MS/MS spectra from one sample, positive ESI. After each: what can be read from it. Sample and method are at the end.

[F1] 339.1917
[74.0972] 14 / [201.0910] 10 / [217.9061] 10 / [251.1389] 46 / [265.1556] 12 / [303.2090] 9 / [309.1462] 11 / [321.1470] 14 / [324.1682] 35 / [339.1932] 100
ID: Small ions: 74.0972 C4H12N+. It comes off at 2.8 min.

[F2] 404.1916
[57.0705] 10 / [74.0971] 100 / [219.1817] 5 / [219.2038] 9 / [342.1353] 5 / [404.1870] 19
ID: Tentative composition C18H30NO9+. Another ion of the same compound would help confirm this. Confidence 0.80. It comes off at 3.0 min.
Peak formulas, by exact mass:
57.0705: C4H9+
74.0971: C4H12N+

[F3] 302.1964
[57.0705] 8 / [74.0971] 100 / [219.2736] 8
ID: Composition C15H28NO5+; not identified further. This scan alone may not settle the call. Confidence 0.91. It comes off at 3.0 min.
Peak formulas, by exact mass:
57.0705: C4H9+
74.0971: C4H12N+

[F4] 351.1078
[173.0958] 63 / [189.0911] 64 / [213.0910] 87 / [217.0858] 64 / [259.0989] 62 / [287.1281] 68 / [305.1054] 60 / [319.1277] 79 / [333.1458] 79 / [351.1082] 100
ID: C17H19O8+; most likely C17H18O8 as [M+H]+. No structure assigned. Confidence 0.75. It comes off at 3.0 min.
Peak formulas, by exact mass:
173.0958: C12H13O+
189.0911: C12H13O2+
213.0910: C14H13O2+
217.0858: C13H13O3+
351.1082: precursor

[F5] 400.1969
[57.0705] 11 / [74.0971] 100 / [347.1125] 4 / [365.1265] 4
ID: Tentative composition C19H30NO8+. Confidence 0.85. It comes off at 3.2 min.
Peak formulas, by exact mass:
57.0705: C4H9+

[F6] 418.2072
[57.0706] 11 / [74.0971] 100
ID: Tentative composition C19H32NO9+. Another ion of the same compound would help confirm this. Confidence 0.82. It comes off at 3.2 min.
Peak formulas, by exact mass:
57.0706: C4H9+
74.0971: C4H12N+

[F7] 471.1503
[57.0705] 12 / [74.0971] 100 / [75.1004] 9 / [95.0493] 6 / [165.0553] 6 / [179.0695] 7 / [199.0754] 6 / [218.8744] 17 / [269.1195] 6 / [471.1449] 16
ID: Small ions: 95.0493 C6H7O+, 74.0971 C4H12N+, 57.0705 C4H9+. It comes off at 3.4 min.

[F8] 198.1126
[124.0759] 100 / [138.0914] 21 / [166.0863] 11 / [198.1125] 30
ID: C10H16NO3+; most likely C10H15NO3 as [M+H]+. No structure assigned. Confidence 0.73. It comes off at 4.2 min.
Peak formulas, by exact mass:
124.0759: C7H10NO+ (loss of C3H6O2)
138.0914: C8H12NO+ (loss of C2H4O2)
166.0863: C9H12NO2+ (loss of CH4O)
198.1125: precursor

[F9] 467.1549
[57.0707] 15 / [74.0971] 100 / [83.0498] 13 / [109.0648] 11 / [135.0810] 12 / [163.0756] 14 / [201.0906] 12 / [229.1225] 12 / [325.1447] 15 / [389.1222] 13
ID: Small ions: 135.0810 C9H11O+, 109.0648 C7H9O+, 83.0498 C5H7O+, 74.0971 C4H12N+. It comes off at 4.5 min.

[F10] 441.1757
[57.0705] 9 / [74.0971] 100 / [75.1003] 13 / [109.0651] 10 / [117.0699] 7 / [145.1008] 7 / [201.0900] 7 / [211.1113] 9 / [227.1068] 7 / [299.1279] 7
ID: Tentative composition C21H29O10+. Another ion of the same compound would help confirm this. Some main peaks are unassigned, so the spectrum may be mixed. It comes off at 5.3 min.

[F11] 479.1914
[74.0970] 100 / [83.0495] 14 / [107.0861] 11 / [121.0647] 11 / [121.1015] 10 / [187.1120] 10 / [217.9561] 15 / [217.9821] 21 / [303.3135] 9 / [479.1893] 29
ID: Small ions: 121.1015 C9H13+, 107.0861 C8H11+, 83.0495 C5H7O+, 74.0970 C4H12N+. It comes off at 5.9 min.

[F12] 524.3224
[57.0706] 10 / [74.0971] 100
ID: Ranked ion formulas (unconfirmed): C28H46NO8+, score 0.28. Small ions: 74.0971 C4H12N+. It comes off at 8.3 min.

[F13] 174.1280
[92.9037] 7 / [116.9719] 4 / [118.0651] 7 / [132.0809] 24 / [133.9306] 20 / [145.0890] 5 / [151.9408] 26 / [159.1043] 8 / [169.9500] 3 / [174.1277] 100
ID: Composition C12H16N+; not identified further. It comes off at 9.1 min.

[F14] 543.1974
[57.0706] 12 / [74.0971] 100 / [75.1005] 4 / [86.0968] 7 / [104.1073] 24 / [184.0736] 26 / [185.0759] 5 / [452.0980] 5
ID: Ranked ion formulas (unconfirmed): C27H31N2O10+, score 0.58. Assuming C27H31N2O10+: assigned ions: 104.1073 C5H14NO+, 86.0968 C5H12N+, 74.0971 C4H12N+, 57.0706 C4H9+. It comes off at 9.3 min.

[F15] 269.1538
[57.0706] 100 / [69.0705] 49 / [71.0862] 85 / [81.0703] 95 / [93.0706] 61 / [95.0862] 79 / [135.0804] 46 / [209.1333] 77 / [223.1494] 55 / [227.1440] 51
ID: Tentative composition C18H21O2+. Confidence 0.85. It comes off at 9.9 min.
Peak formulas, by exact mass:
57.0706: C4H9+
69.0705: C5H9+
71.0862: C5H11+
81.0703: C6H9+
93.0706: C7H9+
95.0862: C7H11+
135.0804: C9H11O+
209.1333: C16H17+ (loss of C2H4O2)
223.1494: C17H19+ (loss of CH2O2)
227.1440: C16H19O+ (loss of C2H2O)

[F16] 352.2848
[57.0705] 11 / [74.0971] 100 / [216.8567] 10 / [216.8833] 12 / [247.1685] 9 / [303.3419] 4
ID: Ranked ion formulas (unconfirmed): C21H38NO3+, score 0.81. The first would be C21H37NO3 as [M+H]+. Assuming C21H38NO3+: assigned ions: 74.0971 C4H12N+, 57.0705 C4H9+. It comes off at 10.0 min.

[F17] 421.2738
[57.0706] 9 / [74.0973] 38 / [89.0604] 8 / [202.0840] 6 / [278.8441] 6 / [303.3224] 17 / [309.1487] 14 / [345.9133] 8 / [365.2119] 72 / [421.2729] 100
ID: Losses from the precursor: C4H8 to 365.2119. Small ions: 89.0604 C4H9O2+. It comes off at 11.0 min.

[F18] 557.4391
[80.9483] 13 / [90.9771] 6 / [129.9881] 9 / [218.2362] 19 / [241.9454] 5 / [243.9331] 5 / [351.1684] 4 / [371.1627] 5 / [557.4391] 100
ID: Composition C30H62NaO7+; not identified further. Another ion of the same compound would help confirm this. It comes off at 11.9 min.

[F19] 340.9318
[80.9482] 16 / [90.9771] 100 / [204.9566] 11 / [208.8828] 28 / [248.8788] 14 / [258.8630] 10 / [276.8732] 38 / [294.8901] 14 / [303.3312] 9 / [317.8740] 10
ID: Reads as inorganic or metal-containing ion. Confidence 0.80. It comes off at 14.0 min.

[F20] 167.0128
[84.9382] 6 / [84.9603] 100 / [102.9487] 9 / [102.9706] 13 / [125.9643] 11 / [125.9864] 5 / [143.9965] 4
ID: Reads as inorganic or metal-containing ion. Confidence 0.80. It comes off at 14.0 min.

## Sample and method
Source given for the study: environmental samples
Acquired on: Q Exactive HF
Study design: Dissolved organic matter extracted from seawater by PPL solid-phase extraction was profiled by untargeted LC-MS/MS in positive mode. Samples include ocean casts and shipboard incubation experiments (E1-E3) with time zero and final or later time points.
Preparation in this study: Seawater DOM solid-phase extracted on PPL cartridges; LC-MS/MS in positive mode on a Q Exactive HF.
Extract: PPL solid-phase extraction
Setting: ocean cast 43
Method: LC-MS/MS positive mode, Q Exactive HF
Material: seawater dissolved organic matter
Title: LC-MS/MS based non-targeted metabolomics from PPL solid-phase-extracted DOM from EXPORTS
